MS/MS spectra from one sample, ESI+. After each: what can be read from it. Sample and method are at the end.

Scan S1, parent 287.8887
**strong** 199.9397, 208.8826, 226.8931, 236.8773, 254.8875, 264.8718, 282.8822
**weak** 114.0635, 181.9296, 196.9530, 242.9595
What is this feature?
Reads as inorganic or metal-containing ion. Elutes at 13 s.

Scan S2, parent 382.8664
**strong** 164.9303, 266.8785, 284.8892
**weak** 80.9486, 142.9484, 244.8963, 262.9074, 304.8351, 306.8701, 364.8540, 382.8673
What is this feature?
Reads as inorganic or metal-containing ion. Elutes at 14 s.

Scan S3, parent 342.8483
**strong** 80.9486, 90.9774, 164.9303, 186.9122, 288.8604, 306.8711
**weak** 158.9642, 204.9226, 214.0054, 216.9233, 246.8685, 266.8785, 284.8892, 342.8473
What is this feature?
Reads as inorganic or metal-containing ion. Elutes at 15 s.

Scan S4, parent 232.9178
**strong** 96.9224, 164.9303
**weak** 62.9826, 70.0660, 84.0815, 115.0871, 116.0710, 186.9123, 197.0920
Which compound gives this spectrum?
Reads as inorganic or metal-containing ion. Elutes at 15 s.

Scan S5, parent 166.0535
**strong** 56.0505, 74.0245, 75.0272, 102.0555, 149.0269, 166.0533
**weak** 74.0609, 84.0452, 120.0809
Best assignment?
Likely Methionine sulfoxide, C[S+]([O-])CCC(N)C(=O)O (C5H11NO3S, [M+H]+). Class: Carboxylic acids and derivatives. Elutes at 16 s.
Peak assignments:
m/z 56.0505 C3H6N+
m/z 74.0245 C2H4NO2+
m/z 102.0555 C4H8NO2+ (piece *CCC(N)C(=O)O)
m/z 149.0269 C5H9O3S+
m/z 166.0533 precursor
Possible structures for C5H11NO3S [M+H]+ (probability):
0.86 Methionine sulfoxide, C[S+]([O-])CCC(N)C(=O)O
0.14 none of these

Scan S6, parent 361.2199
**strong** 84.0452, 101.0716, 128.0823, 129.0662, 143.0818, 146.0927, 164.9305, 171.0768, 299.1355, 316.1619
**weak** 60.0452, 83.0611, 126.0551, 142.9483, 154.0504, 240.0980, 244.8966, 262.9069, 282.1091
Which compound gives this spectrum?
Mass differences fit C2H7N to 316.1619. Formula candidates: C14H29N6O5+, score 0.83. The first would be C14H28N6O5 as [M+H]+. Under C14H29N6O5+: peaks explained: 316.1619 C12H22N5O5+, 171.0768 C7H11N2O3+, 146.0927 C5H12N3O2+, 143.0818 C6H11N2O2+, 129.0662 C5H9N2O2+, 128.0823 C5H10N3O+, 101.0716 C4H9N2O+, 84.0452 C4H6NO+, 83.0611 C4H7N2+. Elutes at 19 s.

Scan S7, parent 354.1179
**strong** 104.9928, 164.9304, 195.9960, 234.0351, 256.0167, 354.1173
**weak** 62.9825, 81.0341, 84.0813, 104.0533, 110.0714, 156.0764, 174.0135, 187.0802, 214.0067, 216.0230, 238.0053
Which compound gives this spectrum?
Ion formula C12H21KN5O5+; adduct and structure open. This ion alone may not settle the call. Elutes at 21 s.

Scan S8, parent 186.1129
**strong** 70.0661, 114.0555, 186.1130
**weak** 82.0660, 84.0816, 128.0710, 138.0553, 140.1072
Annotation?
Likely formula C9H15NO3 ([M+H]+, ion C9H16NO3+). Elutes at 22 s.
Peak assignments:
m/z 70.0661 C4H8N+
m/z 114.0555 C5H8NO2+
m/z 128.0710 C6H10NO2+
m/z 186.1130 precursor
Possible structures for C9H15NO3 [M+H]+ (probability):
0.14 O=C(OCC=CCO)C1CCCN1 (in silico)
0.86 none of these

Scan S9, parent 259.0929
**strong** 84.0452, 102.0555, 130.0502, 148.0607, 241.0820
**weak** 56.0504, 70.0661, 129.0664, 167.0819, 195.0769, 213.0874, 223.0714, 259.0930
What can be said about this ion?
Tentatively Glu-glu, NC(CCC(=O)O)C(=O)NC(CCC(=O)O)C(=O)O or a related isomer (C10H16N2O7, [M+H-H2O]+). Class: Carboxylic acids and derivatives. Elutes at 23 s.
Peak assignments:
m/z 84.0452 C4H6NO+
m/z 102.0555 C4H8NO2+
m/z 130.0502 C5H8NO3+
m/z 148.0607 C5H10NO4+
m/z 195.0769 C9H11N2O3+
m/z 223.0714 C10H11N2O4+
m/z 241.0820 C10H13N2O5+
m/z 259.0930 precursor
Possible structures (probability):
0.54 Glu-glu, NC(CCC(=O)O)C(=O)NC(CCC(=O)O)C(=O)O as [M+H-H2O]+
0.17 PyroGlu-Glu, O=C(O)CCC(NC(=O)C1CCC(=O)N1)C(=O)O as [M+H]+
0.08 .gamma.-Glutamyl-L-glutamic Acid, NC(CCC(=O)NC(CCC(=O)O)C(=O)O)C(=O)O as [M+H-H2O]+
0.21 none of these

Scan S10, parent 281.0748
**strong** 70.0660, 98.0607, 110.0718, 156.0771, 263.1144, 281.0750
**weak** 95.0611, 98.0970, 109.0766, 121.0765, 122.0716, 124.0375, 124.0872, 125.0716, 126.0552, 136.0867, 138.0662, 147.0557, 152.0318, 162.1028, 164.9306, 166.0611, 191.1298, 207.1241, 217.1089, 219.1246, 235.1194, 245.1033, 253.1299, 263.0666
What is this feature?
Ion formula C10H14N2NaO6+; adduct and structure open. This ion alone may not settle the call. Elutes at 23 s.

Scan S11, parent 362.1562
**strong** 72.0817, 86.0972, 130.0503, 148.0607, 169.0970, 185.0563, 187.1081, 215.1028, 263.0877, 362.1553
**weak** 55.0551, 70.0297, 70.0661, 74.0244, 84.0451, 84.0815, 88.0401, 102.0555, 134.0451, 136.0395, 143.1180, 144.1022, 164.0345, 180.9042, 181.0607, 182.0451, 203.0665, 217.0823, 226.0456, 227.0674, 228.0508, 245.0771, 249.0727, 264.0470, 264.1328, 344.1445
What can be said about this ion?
Tentatively Val-Asp-Glu, CC(C)C(N)C(=O)NC(CC(=O)O)C(=O)NC(CCC(=O)O)C(=O)O or a related isomer (C14H23N3O8, [M+H]+). Elutes at 24 s.
Peak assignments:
m/z 55.0551 C4H7+
m/z 70.0297 C3H4NO+
m/z 72.0817 C4H10N+
m/z 84.0451 C4H6NO+
m/z 84.0815 C5H10N+
m/z 86.0972 C5H12N+
m/z 88.0401 C3H6NO2+
m/z 102.0555 C4H8NO2+
m/z 130.0503 C5H8NO3+
m/z 144.1022 C7H14NO2+
m/z 148.0607 C5H10NO4+
m/z 169.0970 C8H13N2O2+
m/z 185.0563 C7H9N2O4+
m/z 187.1081 C8H15N2O3+
m/z 215.1028 C9H15N2O4+
m/z 217.0823 C8H13N2O5+
m/z 228.0508 C9H10NO6+
m/z 245.0771 C9H13N2O6+
m/z 249.0727 C8H13N2O7+
m/z 263.0877 C9H15N2O7+
m/z 362.1553 precursor
Possible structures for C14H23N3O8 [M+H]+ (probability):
0.25 Val-Asp-Glu, CC(C)C(N)C(=O)NC(CC(=O)O)C(=O)NC(CCC(=O)O)C(=O)O
0.04 CC(C)C(N)C(=O)NC(CC(=O)NC(CCC(=O)O)C(=O)O)C(=O)O (in silico)
0.71 none of these

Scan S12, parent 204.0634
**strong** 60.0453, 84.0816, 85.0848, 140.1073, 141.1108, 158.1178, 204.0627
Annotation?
Ion formula C9H11NNaO3+; adduct and structure open. This ion alone may not settle the call. Elutes at 25 s.

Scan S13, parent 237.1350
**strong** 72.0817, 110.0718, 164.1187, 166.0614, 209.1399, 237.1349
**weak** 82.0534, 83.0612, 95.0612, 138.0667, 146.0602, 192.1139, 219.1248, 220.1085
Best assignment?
Ion formula C11H17N4O2+; adduct and structure open. Class: Carboxylic acids and derivatives. This scan alone may not settle the call. Elutes at 27 s.
Peak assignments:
m/z 72.0817 C4H10N+
m/z 110.0718 C5H8N3+
m/z 138.0667 C6H8N3O+
m/z 164.1187 C9H14N3+
m/z 166.0614 C7H8N3O2+
m/z 209.1399 C10H17N4O+
m/z 220.1085 C11H14N3O2+
m/z 237.1349 precursor

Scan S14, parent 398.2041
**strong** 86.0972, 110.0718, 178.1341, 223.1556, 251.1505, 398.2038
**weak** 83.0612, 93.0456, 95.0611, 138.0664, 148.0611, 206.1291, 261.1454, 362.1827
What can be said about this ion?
Tentatively CCC(C)C(NC(=O)C(N)Cc1cnc[nH]1)C(=O)NC(CCC(=O)O)C(=O)O or a related isomer (C17H27N5O6, [M+H]+). Class: Polypeptides. Elutes at 27 s.
Peak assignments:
m/z 86.0972 C5H12N+
m/z 110.0718 C5H8N3+
m/z 138.0664 C6H8N3O+
m/z 178.1341 C10H16N3+
m/z 261.1454 C11H21N2O5+
m/z 398.2038 precursor
Possible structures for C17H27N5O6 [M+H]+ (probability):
0.40 CCC(C)C(NC(=O)C(N)Cc1cnc[nH]1)C(=O)NC(CCC(=O)O)C(=O)O
0.08 CC(C)CC(NC(=O)C(N)Cc1cnc[nH]1)C(=O)NC(CCC(=O)O)C(=O)O
0.52 none of these

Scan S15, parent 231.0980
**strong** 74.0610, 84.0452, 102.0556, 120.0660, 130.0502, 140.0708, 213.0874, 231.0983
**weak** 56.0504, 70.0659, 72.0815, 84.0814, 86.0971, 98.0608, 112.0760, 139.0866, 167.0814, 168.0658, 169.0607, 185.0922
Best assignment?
Tentatively Glu-Thr, CC(O)C(NC(=O)C(N)CCC(=O)O)C(=O)O or a related isomer (C9H16N2O6, [M+H-H2O]+). Class: Carboxylic acids and derivatives. Elutes at 28 s.
Peak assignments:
m/z 56.0504 C3H6N+
m/z 74.0610 C3H8NO+
m/z 84.0452 C4H6NO+
m/z 84.0814 C5H10N+
m/z 98.0608 C5H8NO+
m/z 102.0556 C4H8NO2+
m/z 120.0660 C4H10NO3+
m/z 130.0502 C5H8NO3+
m/z 140.0708 C7H10NO2+
m/z 167.0814 C8H11N2O2+
m/z 185.0922 C8H13N2O3+
m/z 213.0874 C9H13N2O4+
m/z 231.0983 precursor
Possible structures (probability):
0.25 CC(O)C(NC(=O)C1CCC(=O)N1)C(=O)O as [M+H]+
0.20 Glu-Thr, CC(O)C(NC(=O)C(N)CCC(=O)O)C(=O)O as [M+H-H2O]+
0.04 gamma-glutamylthreonine, CC(O)C(NC(=O)CCC(N)C(=O)O)C(=O)O as [M+H-H2O]+
0.51 none of these

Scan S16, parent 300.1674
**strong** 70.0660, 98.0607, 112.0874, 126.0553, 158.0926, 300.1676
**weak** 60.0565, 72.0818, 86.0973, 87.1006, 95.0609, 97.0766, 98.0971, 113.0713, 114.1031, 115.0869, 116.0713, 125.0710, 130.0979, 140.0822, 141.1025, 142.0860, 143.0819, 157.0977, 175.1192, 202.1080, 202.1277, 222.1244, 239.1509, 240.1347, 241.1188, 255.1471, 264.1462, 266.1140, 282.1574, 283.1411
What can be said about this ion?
Likely formula C12H21N5O4 ([M+H]+, ion C12H22N5O4+). Class: Carboxylic acids and derivatives. Elutes at 28 s.
Peak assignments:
m/z 70.0660 C4H8N+
m/z 72.0818 C4H10N+
m/z 86.0973 C5H12N+
m/z 95.0609 C5H7N2+
m/z 98.0607 C5H8NO+
m/z 98.0971 C6H12N+
m/z 112.0874 C5H10N3+
m/z 113.0713 C5H9N2O+
m/z 114.1031 C5H12N3+
m/z 115.0869 C5H11N2O+
m/z 116.0713 C5H10NO2+
m/z 125.0710 C6H9N2O+
m/z 126.0553 C6H8NO2+
m/z 130.0979 C5H12N3O+
m/z 140.0822 C6H10N3O+
m/z 141.1025 C7H13N2O+
m/z 143.0819 C6H11N2O2+
m/z 157.0977 C7H13N2O2+
m/z 158.0926 C6H12N3O2+
m/z 175.1192 C6H15N4O2+
m/z 202.1080 C9H16NO4+
m/z 222.1244 C11H16N3O2+
m/z 240.1347 C11H18N3O3+
m/z 241.1188 C11H17N2O4+
m/z 264.1462 C12H18N5O2+
m/z 282.1574 C12H20N5O3+
m/z 283.1411 C12H19N4O4+
m/z 300.1676 precursor

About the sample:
Organism: Pseudomonas aeruginosa
Instrument: Q Exactive Focus
Study design: Training dataset for computational metabolomics workshops. Pseudomonas aeruginosa PA14 wild type is compared with an M1 mutant, alongside medium controls and pooled QC samples.
Preparation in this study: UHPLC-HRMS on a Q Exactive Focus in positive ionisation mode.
Genotype: M1 mutant
Strain: PA14
Method: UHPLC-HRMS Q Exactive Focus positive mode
Dataset: PA M1 PA14 dataset workshop material
